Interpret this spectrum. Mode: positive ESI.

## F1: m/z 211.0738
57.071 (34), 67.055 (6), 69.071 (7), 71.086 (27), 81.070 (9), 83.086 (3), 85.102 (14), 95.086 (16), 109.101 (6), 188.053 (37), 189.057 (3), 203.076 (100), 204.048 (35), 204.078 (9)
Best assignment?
Ion formula probably C14H11O2+. Possibly formed in the source. Much of the strong signal is not assigned to this ion. tR 38.5 min.

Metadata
Source given for the study: environmental samples
Method: carbonyl derivatization
Study: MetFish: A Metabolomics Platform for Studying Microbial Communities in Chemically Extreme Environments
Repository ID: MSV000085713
